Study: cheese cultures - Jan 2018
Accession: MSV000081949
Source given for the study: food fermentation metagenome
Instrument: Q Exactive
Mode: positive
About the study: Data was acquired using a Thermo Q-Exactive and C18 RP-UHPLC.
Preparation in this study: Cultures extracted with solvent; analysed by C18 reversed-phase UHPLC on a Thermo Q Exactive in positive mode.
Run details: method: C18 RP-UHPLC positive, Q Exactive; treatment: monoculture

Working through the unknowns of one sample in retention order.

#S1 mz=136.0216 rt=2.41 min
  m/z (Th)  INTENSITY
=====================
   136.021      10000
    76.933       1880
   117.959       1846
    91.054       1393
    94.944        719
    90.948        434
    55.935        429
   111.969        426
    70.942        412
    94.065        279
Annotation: Likely inorganic or metal-containing ion. Estimated probability 0.80.

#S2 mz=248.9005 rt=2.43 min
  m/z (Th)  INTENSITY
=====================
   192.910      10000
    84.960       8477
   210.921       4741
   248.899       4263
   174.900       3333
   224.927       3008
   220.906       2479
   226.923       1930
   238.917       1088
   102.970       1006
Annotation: Likely inorganic or metal-containing ion. Estimated probability 0.80.

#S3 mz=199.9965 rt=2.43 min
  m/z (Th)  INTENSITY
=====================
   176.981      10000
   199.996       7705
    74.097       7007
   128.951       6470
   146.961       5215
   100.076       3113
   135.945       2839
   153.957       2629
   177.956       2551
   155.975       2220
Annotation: Likely inorganic or metal-containing ion. Estimated probability 0.80.

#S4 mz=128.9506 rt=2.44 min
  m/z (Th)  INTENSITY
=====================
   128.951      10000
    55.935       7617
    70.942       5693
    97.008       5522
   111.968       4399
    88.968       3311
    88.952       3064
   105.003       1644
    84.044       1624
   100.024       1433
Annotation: Likely inorganic or metal-containing ion. Estimated probability 0.80.

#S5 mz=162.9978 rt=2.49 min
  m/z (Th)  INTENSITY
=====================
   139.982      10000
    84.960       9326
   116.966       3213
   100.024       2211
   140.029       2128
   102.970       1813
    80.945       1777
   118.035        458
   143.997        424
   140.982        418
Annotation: Likely inorganic or metal-containing ion. Estimated probability 0.80.

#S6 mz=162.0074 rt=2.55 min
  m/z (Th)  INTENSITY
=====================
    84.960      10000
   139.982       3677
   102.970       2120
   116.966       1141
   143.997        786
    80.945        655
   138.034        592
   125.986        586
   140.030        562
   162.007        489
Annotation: Likely inorganic or metal-containing ion. Estimated probability 0.80.

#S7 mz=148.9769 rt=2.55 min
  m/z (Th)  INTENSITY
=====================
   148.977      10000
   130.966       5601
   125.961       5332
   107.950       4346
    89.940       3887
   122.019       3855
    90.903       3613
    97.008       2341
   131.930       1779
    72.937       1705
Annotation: Likely inorganic or metal-containing ion. Estimated probability 0.80.

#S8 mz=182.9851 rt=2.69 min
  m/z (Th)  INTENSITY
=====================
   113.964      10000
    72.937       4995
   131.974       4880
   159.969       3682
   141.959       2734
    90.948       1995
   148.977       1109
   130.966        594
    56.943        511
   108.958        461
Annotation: Likely inorganic or metal-containing ion. Estimated probability 0.80.

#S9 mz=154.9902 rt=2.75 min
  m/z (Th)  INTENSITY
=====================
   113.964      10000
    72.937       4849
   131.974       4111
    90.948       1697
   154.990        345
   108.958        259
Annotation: Likely inorganic or metal-containing ion. Estimated probability 0.80.

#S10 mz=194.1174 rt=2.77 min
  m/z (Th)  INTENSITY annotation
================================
   194.117      10000 C11H16NO2+ precursor
   135.044       5605 C8H7O2+ (C3H9N lost)
    58.066       1735   C3H8N+
   111.968        336
   136.047        268
   107.049        194
   129.979        125
Annotation: Likely formula C11H16NO2 ([M]+, ion C11H16NO2+). Estimated probability 0.88.
Ranked candidates for C11H16NO2 [M]+: 0.57 (4-carboxyphenyl)methyl-trimethylazanium, C[N+](C)(C)Cc1ccc(C(=O)O)cc1; 0.06 (3-carboxyphenyl)methyl-trimethylazanium, C[N+](C)(C)Cc1cccc(C(=O)O)c1; 0.37 not listed

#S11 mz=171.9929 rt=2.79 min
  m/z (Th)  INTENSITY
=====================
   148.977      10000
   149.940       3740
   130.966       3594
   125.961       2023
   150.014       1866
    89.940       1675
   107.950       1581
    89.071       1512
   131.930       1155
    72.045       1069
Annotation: Likely inorganic or metal-containing ion. Estimated probability 0.80.

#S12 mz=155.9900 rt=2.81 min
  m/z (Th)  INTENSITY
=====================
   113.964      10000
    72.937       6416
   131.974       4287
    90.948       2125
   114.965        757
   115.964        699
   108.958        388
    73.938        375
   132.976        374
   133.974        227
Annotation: Likely inorganic or metal-containing ion. Estimated probability 0.80.

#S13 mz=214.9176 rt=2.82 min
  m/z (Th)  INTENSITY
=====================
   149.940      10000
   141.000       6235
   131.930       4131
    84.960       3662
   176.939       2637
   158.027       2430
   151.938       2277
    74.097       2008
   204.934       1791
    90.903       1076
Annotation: Likely inorganic or metal-containing ion. Estimated probability 0.80.

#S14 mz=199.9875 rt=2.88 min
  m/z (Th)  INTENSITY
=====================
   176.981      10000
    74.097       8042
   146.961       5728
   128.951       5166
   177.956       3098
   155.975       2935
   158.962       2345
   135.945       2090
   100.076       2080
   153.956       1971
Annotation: Likely inorganic or metal-containing ion. Estimated probability 0.80.

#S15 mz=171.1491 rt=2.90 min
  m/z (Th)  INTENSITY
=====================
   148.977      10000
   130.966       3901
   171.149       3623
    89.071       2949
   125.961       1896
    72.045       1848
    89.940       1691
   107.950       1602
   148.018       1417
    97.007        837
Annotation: Tentative composition C9H19N2O+. Much of the strong signal is not assigned to this ion.

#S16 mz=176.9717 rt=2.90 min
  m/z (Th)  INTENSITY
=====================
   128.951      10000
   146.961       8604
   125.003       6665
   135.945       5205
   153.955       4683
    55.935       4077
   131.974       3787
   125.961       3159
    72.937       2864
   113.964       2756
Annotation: Likely inorganic or metal-containing ion. Estimated probability 0.80.

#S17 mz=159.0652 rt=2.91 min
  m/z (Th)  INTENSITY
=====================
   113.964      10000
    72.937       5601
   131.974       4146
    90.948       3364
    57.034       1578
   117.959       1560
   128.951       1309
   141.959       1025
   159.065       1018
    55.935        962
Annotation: Tentative composition C7H11O4+. This spectrum alone may not be enough to confirm it. Much of the strong signal is not assigned to this ion.

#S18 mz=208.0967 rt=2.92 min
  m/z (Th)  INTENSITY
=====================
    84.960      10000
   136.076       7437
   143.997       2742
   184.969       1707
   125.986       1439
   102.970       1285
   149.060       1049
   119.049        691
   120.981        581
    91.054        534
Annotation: Tentative composition C11H14NO3+. This ion alone may not settle the call. Much of the strong signal is not assigned to this ion.

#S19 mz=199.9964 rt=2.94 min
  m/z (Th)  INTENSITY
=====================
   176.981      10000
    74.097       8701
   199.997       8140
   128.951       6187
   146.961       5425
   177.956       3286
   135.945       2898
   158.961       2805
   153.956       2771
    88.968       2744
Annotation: Likely inorganic or metal-containing ion. Estimated probability 0.80.

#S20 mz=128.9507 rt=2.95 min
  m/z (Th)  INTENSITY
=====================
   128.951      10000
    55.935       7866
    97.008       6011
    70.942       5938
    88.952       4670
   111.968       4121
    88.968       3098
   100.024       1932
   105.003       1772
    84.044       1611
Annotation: Likely inorganic or metal-containing ion. Estimated probability 0.80.

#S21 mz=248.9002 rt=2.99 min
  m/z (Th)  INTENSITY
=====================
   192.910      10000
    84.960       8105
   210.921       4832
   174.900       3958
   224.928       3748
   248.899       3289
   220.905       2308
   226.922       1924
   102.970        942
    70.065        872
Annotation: Likely inorganic or metal-containing ion. Estimated probability 0.80.

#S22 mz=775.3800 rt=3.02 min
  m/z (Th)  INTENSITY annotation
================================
   217.118      10000 C9H17N2O4+
   187.144       8213 C9H19N2O2+
    70.066       4270   C4H8N+
   215.140       3110 C10H19N2O3+
   187.071       1390 C7H11N2O4+
    86.096        850  C5H12N+
   354.088        818
   198.087        792 C8H12N3O3+
   199.982        756
   614.329        718
Annotation: Tentative composition C32H55N8O14+. Estimated probability 0.64.

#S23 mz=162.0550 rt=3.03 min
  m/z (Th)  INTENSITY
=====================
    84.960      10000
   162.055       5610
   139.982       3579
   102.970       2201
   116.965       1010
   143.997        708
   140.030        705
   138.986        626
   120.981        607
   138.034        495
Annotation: Likely metal adduct ion. Estimated probability 0.53.

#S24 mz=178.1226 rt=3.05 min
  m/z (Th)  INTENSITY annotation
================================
   178.122      10000 C11H16NO+ precursor
   119.049       4993 C8H7O+ (C3H9N lost)
    58.066       2092   C3H8N+
    88.021       1317
   155.975       1234
   131.974       1216
    91.054       1099 C7H7+ (C4H9NO lost)
   113.963        816
    72.937        377
   159.969        346
Annotation: Composition C11H16NO+; not identified further. A better scan would help confirm this. Estimated probability 0.98.
Ranked candidates for C11H16NO [M]+: 0.30 (2-formylphenyl)methyl-trimethylazanium, C[N+](C)(C)Cc1ccccc1C=O; 0.25 (3-formylphenyl)methyl-trimethylazanium, C[N+](C)(C)Cc1cccc(C=O)c1; 0.09 trimethyl(phenacyl)azanium, C[N+](C)(C)CC(=O)c1ccccc1; 0.07 (4-formylphenyl)methyl-trimethylazanium, C[N+](C)(C)Cc1ccc(C=O)cc1; 0.29 not listed

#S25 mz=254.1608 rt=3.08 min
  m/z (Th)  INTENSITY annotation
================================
   195.113      10000 C10H15N2O2+ (CH5N3 lost)
   254.161       9819 C11H20N5O2+ precursor
    70.065       1997   C4H8N+
   194.129       1807 C10H16N3O+ (CH4N2O lost)
   136.076       1117 C8H10NO+
    84.044        619  C4H6NO+
   237.133        612
   167.118        595 C9H15N2O+ (C2H5N3O lost)
   208.096        286
   110.071        265
Annotation: [M+H]+ of C11H19N5O2; a weak lead is Verpacamide A, NC(N)=NCCCC1NC(=O)C2CCCN2C1=O or something close to it. Class: Carboxylic acids and derivatives. Estimated probability 0.58.
Ranked candidates for C11H19N5O2 [M+H]+: 0.58 Verpacamide A, NC(N)=NCCCC1NC(=O)C2CCCN2C1=O; 0.42 not listed

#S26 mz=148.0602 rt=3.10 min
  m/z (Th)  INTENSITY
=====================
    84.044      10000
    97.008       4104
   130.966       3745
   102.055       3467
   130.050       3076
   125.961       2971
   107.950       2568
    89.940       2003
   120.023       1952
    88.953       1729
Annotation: Tentatively glutamic acid, NC(CCC(=O)O)C(=O)O (C5H9NO4, [M+H]+). Much of the strong signal is not assigned to this ion.

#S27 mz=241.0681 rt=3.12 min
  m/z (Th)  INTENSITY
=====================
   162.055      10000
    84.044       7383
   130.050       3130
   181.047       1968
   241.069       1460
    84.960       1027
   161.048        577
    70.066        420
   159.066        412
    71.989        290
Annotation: Composition C9H14NaO6+; not identified further. A better scan would help confirm this. Much of the strong signal is not assigned to this ion.

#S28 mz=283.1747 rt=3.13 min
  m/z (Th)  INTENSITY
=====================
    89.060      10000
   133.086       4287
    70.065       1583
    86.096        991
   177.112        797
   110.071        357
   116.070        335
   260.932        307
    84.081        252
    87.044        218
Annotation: Low-mass fragments fit 133.086 C6H13O3+, 89.060 C4H9O2+, 86.096 C5H12N+, 70.065 C4H8N+. Possible markers: 133.086 (polyethylene glycol unit), 89.060 (polyethylene glycol unit), 70.065 (proline immonium).

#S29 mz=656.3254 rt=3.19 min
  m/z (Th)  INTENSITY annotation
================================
    70.065      10000   C4H8N+
   157.097       7915 C7H13N2O2+
   185.092       3750 C8H13N2O3+
   227.103       2690 C10H15N2O4+
   199.107       2052 C9H15N2O3+
   195.113        651 C10H15N2O2+
   102.055        568 C4H8NO2+
    86.096        562  C5H12N+
   264.133        537
   186.095        465
Annotation: [M+H]+ of C28H45N7O11; a weak lead is CCC(C)C(NC(=O)C(CCC(=O)O)NC(=O)C1CCCN1C(=O)C1CCCN1C(=O)C(N)CO)C(=O)NC(CC(N)=O)C(=O)O or something close to it. Class: Polypeptides. Estimated probability 0.52.
Ranked candidates for C28H45N7O11 [M+H]+: 0.18 CCC(C)C(NC(=O)C(CCC(=O)O)NC(=O)C1CCCN1C(=O)C1CCCN1C(=O)C(N)CO)C(=O)NC(CC(N)=O)C(=O)O; 0.03 CC(C)CC(NC(=O)C(CCC(=O)O)NC(=O)C1CCCN1C(=O)C1CCCN1C(=O)C(N)CO)C(=O)NC(CC(N)=O)C(=O)O (in silico); 0.79 not listed

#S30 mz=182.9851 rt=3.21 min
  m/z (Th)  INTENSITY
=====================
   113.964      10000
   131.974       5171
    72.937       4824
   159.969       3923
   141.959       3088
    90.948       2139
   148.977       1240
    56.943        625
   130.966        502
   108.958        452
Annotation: Likely inorganic or metal-containing ion. Estimated probability 0.80.
